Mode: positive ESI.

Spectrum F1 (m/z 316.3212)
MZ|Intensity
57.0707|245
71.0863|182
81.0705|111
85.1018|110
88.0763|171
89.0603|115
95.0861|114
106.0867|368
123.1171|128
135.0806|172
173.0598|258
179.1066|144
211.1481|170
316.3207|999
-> By mass alone: 106.0867 C4H12NO2+, 95.0861 C7H11+, 89.0603 C4H9O2+, 88.0763 C4H10NO+, 85.1018 C6H13+, 81.0705 C6H9+, 71.0863 C5H11+. Commonly read as 89.0603 (polyethylene glycol unit), though other structures fit. Eluted at 1146 s.

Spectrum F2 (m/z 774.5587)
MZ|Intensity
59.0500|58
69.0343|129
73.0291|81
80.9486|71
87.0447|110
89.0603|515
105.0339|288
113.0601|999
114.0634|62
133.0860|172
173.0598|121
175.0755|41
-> By mass alone: 113.0601 C6H9O2+, 89.0603 C4H9O2+, 87.0447 C4H7O2+, 73.0291 C3H5O2+, 69.0343 C4H5O+, 59.0500 C3H7O+. Commonly read as 89.0603 (polyethylene glycol unit), though other structures fit. Eluted at 1147 s.

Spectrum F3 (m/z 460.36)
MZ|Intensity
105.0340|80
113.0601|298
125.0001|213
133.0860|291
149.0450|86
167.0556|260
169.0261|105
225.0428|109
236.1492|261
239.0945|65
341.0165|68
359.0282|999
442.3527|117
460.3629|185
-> Reads as siloxane background ion. Eluted at 1147 s.

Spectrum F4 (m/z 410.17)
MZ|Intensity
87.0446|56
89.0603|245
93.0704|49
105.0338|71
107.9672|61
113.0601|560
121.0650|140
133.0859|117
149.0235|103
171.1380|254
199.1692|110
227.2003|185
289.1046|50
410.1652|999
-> By mass alone: 121.0650 C8H9O+, 113.0601 C6H9O2+, 93.0704 C7H9+, 89.0603 C4H9O2+, 87.0446 C4H7O2+. Commonly read as 89.0603 (polyethylene glycol unit), though other structures fit. Eluted at 1147 s.

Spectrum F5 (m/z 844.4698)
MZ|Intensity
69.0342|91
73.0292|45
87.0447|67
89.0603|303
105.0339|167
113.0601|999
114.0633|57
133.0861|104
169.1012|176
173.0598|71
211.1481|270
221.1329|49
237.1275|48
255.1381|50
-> By mass alone: 113.0601 C6H9O2+, 89.0603 C4H9O2+, 87.0447 C4H7O2+, 69.0342 C4H5O+. Commonly read as 89.0603 (polyethylene glycol unit), though other structures fit. Eluted at 1148 s.

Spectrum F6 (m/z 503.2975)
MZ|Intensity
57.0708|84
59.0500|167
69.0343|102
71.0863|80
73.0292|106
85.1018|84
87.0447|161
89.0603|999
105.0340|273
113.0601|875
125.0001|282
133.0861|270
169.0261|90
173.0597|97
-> By mass alone: 113.0601 C6H9O2+, 89.0603 C4H9O2+, 87.0447 C4H7O2+, 85.1018 C6H13+, 73.0292 C3H5O2+, 71.0863 C5H11+, 69.0343 C4H5O+, 59.0500 C3H7O+. Commonly read as 89.0603 (polyethylene glycol unit), though other structures fit. Eluted at 1148 s.

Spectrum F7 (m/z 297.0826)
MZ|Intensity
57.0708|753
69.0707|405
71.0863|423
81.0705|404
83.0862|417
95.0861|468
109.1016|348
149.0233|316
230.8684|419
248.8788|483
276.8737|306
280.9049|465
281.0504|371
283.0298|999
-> By mass alone: 95.0861 C7H11+, 83.0862 C6H11+, 81.0705 C6H9+, 71.0863 C5H11+, 69.0707 C5H9+. Eluted at 1148 s.

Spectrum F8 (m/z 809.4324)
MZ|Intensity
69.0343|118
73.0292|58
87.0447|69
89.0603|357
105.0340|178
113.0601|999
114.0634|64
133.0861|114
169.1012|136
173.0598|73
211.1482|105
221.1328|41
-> By mass alone: 113.0601 C6H9O2+, 89.0603 C4H9O2+, 87.0447 C4H7O2+, 73.0292 C3H5O2+, 69.0343 C4H5O+. Commonly read as 89.0603 (polyethylene glycol unit), though other structures fit. Eluted at 1148 s.

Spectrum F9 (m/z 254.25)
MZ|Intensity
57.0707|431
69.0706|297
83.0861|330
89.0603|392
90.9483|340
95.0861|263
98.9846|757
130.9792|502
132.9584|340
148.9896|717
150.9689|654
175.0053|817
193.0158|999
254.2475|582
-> By mass alone: 95.0861 C7H11+, 83.0861 C6H11+, 69.0706 C5H9+, 57.0707 C4H9+. Eluted at 1148 s.

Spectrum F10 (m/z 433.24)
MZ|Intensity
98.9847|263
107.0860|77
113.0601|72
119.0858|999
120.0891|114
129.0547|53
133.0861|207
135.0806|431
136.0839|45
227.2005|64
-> By mass alone: 119.0858 C9H11+, 113.0601 C6H9O2+, 107.0860 C8H11+. Eluted at 1150 s.

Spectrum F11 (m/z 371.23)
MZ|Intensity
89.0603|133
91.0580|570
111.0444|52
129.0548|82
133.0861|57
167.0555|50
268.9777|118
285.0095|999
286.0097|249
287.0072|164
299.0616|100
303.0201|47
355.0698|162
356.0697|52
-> Reads as siloxane background ion. Eluted at 1150 s.

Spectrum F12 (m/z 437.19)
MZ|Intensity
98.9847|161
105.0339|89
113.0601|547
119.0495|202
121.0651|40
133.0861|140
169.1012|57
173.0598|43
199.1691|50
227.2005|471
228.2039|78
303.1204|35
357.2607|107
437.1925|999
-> By mass alone: 121.0651 C8H9O+, 113.0601 C6H9O2+. Eluted at 1155 s.

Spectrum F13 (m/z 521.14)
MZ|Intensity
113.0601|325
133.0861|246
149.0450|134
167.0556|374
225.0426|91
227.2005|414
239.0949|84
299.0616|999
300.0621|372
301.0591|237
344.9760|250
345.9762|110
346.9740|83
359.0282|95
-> Reads as siloxane background ion. Eluted at 1156 s.

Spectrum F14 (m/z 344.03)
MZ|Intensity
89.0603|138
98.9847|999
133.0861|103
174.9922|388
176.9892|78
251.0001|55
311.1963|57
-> By mass alone: 89.0603 C4H9O2+. Eluted at 1159 s.

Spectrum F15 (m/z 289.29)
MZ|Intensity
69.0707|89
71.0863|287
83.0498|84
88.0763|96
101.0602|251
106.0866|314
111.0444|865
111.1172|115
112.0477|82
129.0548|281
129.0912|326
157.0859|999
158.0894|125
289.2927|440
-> By mass alone: 111.1172 C8H15+, 88.0763 C4H10NO+, 83.0498 C5H7O+, 71.0863 C5H11+, 69.0707 C5H9+. Eluted at 1161 s.

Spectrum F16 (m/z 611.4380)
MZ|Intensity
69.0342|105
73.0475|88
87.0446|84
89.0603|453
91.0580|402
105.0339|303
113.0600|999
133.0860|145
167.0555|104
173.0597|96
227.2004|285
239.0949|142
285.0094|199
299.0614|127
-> By mass alone: 113.0600 C6H9O2+, 89.0603 C4H9O2+, 87.0446 C4H7O2+, 69.0342 C4H5O+. Commonly read as 89.0603 (polyethylene glycol unit), though other structures fit. Eluted at 1161 s.

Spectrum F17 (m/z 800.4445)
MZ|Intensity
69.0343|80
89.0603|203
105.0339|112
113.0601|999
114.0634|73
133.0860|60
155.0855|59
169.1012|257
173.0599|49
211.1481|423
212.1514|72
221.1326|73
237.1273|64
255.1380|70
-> By mass alone: 113.0601 C6H9O2+, 89.0603 C4H9O2+, 69.0343 C4H5O+. Commonly read as 89.0603 (polyethylene glycol unit), though other structures fit. Eluted at 1162 s.

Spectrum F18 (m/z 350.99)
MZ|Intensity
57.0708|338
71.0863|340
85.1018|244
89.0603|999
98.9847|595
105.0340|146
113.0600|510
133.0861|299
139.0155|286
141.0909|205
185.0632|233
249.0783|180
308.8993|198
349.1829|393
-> By mass alone: 113.0600 C6H9O2+, 89.0603 C4H9O2+, 85.1018 C6H13+, 71.0863 C5H11+. Commonly read as 89.0603 (polyethylene glycol unit), though other structures fit. Eluted at 1163 s.

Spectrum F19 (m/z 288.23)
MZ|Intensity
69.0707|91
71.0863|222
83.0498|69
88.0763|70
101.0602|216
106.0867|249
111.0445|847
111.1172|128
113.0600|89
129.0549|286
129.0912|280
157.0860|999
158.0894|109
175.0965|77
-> By mass alone: 129.0912 C7H13O2+, 129.0549 C6H9O3+, 113.0600 C6H9O2+, 111.1172 C8H15+, 106.0867 C4H12NO2+, 101.0602 C5H9O2+, 88.0763 C4H10NO+, 83.0498 C5H7O+, 71.0863 C5H11+, 69.0707 C5H9+. Eluted at 1165 s.

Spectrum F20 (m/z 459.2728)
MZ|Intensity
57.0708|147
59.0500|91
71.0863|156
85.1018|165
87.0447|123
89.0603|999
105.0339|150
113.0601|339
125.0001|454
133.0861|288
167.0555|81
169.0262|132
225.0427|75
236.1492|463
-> By mass alone: 113.0601 C6H9O2+, 89.0603 C4H9O2+, 87.0447 C4H7O2+, 85.1018 C6H13+, 71.0863 C5H11+, 59.0500 C3H7O+. Commonly read as 89.0603 (polyethylene glycol unit), though other structures fit. Eluted at 1167 s.

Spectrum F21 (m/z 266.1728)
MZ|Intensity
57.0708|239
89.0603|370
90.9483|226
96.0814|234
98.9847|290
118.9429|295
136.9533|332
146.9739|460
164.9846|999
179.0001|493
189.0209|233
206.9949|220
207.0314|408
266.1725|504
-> By mass alone: 96.0814 C6H10N+, 89.0603 C4H9O2+. Commonly read as 89.0603 (polyethylene glycol unit), though other structures fit. Eluted at 1168 s.

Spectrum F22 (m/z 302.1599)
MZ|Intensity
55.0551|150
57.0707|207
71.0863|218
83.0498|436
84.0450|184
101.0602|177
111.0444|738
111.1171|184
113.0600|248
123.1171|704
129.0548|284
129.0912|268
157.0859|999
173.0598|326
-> By mass alone: 129.0912 C7H13O2+, 129.0548 C6H9O3+, 123.1171 C9H15+, 113.0600 C6H9O2+, 111.1171 C8H15+, 111.0444 C6H7O2+, 101.0602 C5H9O2+, 84.0450 C4H6NO+, 83.0498 C5H7O+, 71.0863 C5H11+. Commonly read as 84.0450 (glutamate or glutamine fragment), though other structures fit. Eluted at 1168 s.

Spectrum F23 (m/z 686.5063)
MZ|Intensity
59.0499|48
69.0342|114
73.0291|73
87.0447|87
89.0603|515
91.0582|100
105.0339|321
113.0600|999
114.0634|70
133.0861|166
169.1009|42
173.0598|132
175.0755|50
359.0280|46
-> By mass alone: 113.0600 C6H9O2+, 89.0603 C4H9O2+, 87.0447 C4H7O2+, 73.0291 C3H5O2+, 69.0342 C4H5O+. Commonly read as 89.0603 (polyethylene glycol unit), though other structures fit. Eluted at 1170 s.

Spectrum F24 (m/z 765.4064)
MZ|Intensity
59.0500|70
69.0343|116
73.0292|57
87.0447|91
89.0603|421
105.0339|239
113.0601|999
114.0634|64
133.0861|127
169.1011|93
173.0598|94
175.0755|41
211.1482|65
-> By mass alone: 113.0601 C6H9O2+, 89.0603 C4H9O2+, 87.0447 C4H7O2+, 73.0292 C3H5O2+, 69.0343 C4H5O+, 59.0500 C3H7O+. Commonly read as 89.0603 (polyethylene glycol unit), though other structures fit. Eluted at 1170 s.

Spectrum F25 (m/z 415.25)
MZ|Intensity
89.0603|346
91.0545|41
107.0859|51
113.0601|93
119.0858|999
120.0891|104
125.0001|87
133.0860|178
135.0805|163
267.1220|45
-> By mass alone: 119.0858 C9H11+, 113.0601 C6H9O2+, 107.0859 C8H11+, 89.0603 C4H9O2+. Commonly read as 89.0603 (polyethylene glycol unit), though other structures fit. Eluted at 1170 s.

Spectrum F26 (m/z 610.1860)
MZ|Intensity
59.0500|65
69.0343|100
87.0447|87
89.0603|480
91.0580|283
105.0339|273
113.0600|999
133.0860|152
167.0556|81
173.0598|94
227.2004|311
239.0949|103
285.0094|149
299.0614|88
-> By mass alone: 113.0600 C6H9O2+, 89.0603 C4H9O2+, 87.0447 C4H7O2+, 69.0343 C4H5O+, 59.0500 C3H7O+. Commonly read as 89.0603 (polyethylene glycol unit), though other structures fit. Eluted at 1170 s.

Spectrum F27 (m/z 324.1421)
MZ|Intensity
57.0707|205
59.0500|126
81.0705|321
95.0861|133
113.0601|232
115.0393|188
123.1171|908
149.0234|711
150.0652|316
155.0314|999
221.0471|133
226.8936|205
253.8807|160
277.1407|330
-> By mass alone: 123.1171 C9H15+, 115.0393 C5H7O3+, 113.0601 C6H9O2+, 95.0861 C7H11+, 81.0705 C6H9+. Eluted at 1171 s.

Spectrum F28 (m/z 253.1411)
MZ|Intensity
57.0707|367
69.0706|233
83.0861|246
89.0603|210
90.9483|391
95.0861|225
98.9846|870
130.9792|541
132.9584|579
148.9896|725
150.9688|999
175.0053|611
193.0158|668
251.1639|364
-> By mass alone: 95.0861 C7H11+, 89.0603 C4H9O2+, 83.0861 C6H11+, 69.0706 C5H9+, 57.0707 C4H9+. Commonly read as 89.0603 (polyethylene glycol unit), though other structures fit. Eluted at 1171 s.

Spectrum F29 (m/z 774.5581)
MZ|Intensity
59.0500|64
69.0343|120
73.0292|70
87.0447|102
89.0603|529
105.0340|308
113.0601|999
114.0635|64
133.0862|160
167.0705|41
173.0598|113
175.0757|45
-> By mass alone: 113.0601 C6H9O2+, 89.0603 C4H9O2+, 87.0447 C4H7O2+, 73.0292 C3H5O2+, 69.0343 C4H5O+, 59.0500 C3H7O+. Commonly read as 89.0603 (polyethylene glycol unit), though other structures fit. Eluted at 1172 s.

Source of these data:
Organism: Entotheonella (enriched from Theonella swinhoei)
Instrument: Q Exactive
Preparation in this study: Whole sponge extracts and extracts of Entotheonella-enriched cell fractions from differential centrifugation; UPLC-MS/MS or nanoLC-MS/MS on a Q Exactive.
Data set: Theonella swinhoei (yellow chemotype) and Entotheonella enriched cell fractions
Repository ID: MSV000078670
